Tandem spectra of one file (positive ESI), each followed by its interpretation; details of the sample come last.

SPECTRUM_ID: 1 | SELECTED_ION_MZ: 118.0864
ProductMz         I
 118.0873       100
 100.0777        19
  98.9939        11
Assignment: Tentative composition C5H12NO2+. This scan alone may not settle the call. It comes off at 336 s.

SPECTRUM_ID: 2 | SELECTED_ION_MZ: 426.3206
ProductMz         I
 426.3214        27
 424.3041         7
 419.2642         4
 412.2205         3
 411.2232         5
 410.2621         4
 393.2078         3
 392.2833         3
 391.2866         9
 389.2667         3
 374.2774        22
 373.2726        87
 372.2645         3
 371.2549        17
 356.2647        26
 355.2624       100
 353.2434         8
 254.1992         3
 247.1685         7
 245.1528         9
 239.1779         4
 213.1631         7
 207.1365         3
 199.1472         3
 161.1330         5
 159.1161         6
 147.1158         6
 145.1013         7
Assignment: Composition C24H44NO5+; not identified further. This scan alone may not settle the call. It comes off at 342 s.

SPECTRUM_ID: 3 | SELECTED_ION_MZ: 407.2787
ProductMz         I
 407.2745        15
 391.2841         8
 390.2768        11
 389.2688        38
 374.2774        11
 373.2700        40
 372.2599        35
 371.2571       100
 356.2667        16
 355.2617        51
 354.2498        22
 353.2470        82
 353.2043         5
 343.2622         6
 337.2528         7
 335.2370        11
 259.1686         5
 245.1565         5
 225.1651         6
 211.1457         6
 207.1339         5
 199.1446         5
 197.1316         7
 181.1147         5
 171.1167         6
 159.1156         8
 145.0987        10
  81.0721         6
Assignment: Composition C24H39O5+; not identified further. It comes off at 335 s.

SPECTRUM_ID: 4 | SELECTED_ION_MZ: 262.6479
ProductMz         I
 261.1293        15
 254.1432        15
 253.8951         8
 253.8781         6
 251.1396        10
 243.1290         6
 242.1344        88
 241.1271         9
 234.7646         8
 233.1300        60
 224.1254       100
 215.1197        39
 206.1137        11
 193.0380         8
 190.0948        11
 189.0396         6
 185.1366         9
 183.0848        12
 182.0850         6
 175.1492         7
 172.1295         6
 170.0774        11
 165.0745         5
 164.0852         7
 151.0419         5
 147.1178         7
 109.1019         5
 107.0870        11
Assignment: Unknown. It comes off at 342 s.

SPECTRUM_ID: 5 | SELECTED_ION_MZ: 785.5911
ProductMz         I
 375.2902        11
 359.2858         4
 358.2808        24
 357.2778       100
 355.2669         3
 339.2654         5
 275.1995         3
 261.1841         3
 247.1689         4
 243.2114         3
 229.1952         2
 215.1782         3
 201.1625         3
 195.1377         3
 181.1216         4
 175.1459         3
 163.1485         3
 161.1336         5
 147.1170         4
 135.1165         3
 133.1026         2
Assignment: Composition C48H81O8+; not identified further. It comes off at 355 s.

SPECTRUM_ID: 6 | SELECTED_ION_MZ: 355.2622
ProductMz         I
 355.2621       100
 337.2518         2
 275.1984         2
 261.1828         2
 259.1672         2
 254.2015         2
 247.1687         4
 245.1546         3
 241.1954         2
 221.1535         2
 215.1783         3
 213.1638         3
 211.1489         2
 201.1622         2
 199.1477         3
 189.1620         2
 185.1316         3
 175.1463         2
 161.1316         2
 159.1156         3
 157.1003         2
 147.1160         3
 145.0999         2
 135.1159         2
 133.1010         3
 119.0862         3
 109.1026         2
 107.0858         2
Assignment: Likely formula C24H38O4 ([M+H-2H2O]+, ion C24H35O2+). It comes off at 355 s.

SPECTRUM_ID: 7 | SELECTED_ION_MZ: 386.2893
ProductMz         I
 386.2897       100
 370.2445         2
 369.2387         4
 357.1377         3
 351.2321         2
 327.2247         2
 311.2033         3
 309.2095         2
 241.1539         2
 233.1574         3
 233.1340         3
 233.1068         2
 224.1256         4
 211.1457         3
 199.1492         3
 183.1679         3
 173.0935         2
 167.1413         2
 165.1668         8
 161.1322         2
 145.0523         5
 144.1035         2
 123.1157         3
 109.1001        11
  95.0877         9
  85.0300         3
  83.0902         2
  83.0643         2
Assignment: Tentative composition C21H40NO5+. This scan alone may not settle the call. It comes off at 354 s.

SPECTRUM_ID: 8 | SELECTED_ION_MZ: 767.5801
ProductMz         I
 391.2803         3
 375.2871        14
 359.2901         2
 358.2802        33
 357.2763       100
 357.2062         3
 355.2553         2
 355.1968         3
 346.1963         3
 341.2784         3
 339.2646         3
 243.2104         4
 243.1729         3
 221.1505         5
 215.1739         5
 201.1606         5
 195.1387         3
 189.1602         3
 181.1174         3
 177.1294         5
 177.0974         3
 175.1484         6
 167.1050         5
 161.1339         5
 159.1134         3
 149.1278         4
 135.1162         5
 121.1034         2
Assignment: Tentative composition C48H79O7+. This ion alone may not settle the call. It comes off at 359 s.

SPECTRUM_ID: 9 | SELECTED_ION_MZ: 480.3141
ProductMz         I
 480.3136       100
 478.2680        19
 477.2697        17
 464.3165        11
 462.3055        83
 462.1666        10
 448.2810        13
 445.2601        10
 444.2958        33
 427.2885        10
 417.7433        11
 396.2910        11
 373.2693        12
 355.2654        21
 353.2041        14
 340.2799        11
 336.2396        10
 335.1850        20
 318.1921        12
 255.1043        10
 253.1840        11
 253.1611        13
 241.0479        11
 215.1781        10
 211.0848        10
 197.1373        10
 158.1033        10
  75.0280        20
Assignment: Tentative composition C27H46NO4S+. This scan alone may not settle the call. It comes off at 335 s.

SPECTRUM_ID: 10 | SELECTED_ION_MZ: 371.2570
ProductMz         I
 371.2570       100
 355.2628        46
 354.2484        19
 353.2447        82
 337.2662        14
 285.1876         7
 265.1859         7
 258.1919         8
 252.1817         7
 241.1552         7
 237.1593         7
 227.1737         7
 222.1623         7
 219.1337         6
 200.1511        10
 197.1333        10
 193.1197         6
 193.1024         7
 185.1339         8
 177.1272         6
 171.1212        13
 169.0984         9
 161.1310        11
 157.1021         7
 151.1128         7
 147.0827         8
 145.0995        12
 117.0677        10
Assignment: Composition C24H35O3+; not identified further. It comes off at 336 s.

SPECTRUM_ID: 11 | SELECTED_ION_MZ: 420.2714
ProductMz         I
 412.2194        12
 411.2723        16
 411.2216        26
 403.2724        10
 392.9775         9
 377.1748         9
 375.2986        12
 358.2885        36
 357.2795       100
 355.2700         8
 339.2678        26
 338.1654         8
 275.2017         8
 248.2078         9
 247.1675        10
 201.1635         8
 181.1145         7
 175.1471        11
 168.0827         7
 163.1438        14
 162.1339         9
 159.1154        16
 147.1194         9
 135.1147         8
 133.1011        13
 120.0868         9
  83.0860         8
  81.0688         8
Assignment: Small ions: 163.1438 C7H19N2O2+, 133.1011 C10H13+, 83.0860 C6H11+. It comes off at 355 s.

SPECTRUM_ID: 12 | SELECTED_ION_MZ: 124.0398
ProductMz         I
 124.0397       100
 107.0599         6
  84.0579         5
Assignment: Tentative composition C6H6NO2+. It comes off at 331 s.

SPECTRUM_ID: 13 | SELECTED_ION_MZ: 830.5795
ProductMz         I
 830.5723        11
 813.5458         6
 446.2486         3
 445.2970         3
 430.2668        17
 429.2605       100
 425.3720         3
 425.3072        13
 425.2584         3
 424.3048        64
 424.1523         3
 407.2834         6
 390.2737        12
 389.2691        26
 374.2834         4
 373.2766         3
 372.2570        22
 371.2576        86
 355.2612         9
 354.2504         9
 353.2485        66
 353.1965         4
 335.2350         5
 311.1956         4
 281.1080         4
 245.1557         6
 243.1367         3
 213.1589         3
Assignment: Tentative composition C48H80NO10+. This ion alone may not settle the call. Estimated probability 0.83. It comes off at 334 s.
Fragment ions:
m/z 830.5723 C48H80NO10+ precursor
m/z 424.3048 C24H42NO5+
m/z 389.2691 C24H37O4+
m/z 371.2576 C24H35O3+
m/z 353.2485 C24H33O2+

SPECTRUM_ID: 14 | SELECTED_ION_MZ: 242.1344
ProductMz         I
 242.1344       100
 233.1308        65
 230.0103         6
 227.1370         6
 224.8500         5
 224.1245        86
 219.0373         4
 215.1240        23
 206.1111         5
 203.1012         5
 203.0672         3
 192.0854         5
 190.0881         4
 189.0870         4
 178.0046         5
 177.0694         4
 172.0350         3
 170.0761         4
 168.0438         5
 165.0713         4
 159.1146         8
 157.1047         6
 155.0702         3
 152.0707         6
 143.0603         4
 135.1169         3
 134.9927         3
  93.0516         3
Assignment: Neutral losses: H2O to 224.1245, HCN to 215.1240. It comes off at 354 s.

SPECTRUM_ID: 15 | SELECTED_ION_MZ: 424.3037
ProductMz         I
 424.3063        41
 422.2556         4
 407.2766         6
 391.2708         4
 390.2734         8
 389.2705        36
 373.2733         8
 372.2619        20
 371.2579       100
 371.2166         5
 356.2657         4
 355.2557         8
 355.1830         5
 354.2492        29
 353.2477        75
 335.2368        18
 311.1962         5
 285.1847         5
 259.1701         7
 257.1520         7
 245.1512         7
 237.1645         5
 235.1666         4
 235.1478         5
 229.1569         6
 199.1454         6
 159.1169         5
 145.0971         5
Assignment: Composition C24H42NO5+; not identified further. Likely class: Steroids and steroid derivatives. This scan alone may not settle the call. Estimated probability 0.97. It comes off at 332 s.
Fragment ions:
m/z 424.3063 C24H42NO5+ precursor
m/z 389.2705 C24H37O4+ (H2O + NH3 lost)
m/z 371.2579 C24H35O3+ (2 H2O + NH3 lost)
m/z 353.2477 C24H33O2+ (H9NO3 lost)
m/z 335.2368 C24H31O+ (H11NO4 lost)
m/z 159.1169 C12H15+
Structure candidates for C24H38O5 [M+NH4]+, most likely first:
3-alpha-7-beta-12-keto, CC(CCC(=O)O)C1CCC2C3C(O)CC4CC(O)CCC4(C)C3CC(=O)C12C 0.23
7-Ketodeoxycholic acid, CC(CCC(=O)O)C1CCC2C3C(=O)CC4CC(O)CCC4(C)C3CC(O)C12C 0.10
3-Dehydrocholic acid, CC(CCC(=O)O)C1CCC2C3C(O)CC4CC(=O)CCC4(C)C3CC(O)C12C 0.04
3beta,7alpha,12alpha-Trihydroxychol-5-en-24-oic Acid, CC(CCC(=O)O)C1CCC2C3C(O)C=C4CC(O)CCC4(C)C3CC(O)C12C 0.03
something else 0.60

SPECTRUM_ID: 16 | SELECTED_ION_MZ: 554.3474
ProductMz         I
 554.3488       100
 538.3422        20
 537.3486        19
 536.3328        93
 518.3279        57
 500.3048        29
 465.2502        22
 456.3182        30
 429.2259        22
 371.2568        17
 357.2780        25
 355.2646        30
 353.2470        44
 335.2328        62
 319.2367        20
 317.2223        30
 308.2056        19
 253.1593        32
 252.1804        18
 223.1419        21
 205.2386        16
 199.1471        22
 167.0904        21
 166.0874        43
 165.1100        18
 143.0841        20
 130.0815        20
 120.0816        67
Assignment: Composition C33H48NO6+; not identified further. This scan alone may not settle the call. It comes off at 354 s.

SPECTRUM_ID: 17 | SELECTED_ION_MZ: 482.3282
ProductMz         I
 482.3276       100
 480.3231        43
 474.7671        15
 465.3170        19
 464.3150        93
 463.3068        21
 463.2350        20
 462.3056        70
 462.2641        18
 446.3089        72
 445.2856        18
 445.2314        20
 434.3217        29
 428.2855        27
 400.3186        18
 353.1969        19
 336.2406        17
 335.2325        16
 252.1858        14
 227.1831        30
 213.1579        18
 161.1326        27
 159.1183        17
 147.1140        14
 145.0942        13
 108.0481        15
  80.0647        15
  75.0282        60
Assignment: Neutral losses: 2 H2O to 446.3089. Small ions: 161.1326 C12H17+. It comes off at 338 s.

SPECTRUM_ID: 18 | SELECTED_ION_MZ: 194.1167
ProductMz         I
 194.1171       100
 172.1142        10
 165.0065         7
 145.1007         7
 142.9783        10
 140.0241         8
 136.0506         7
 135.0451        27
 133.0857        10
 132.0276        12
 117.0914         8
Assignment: Tentative composition C11H16NO2+. It comes off at 337 s.

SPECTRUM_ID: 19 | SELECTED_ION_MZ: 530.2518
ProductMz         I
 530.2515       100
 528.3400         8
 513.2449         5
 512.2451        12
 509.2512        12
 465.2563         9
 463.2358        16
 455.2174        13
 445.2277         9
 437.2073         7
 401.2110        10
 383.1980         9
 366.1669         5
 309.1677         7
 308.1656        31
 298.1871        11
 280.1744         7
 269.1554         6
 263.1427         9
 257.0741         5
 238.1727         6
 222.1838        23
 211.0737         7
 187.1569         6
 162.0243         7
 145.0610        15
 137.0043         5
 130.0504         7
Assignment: Neutral losses: C5H7NO3 to 401.2110. Small ions: 145.0610 C5H9N2O3+, 130.0504 C5H8NO3+. It comes off at 338 s.

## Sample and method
Sample origin: Mus musculus
Instrument: maXis
Health: SI, NASH, obese
Method: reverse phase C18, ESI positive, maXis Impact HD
Strain: C57Bl/6
Treatment: high-fat diet
Material: feces
Time: 11 months
Antibiotics: none
Extract: ethanol-water (9:1)
Dataset: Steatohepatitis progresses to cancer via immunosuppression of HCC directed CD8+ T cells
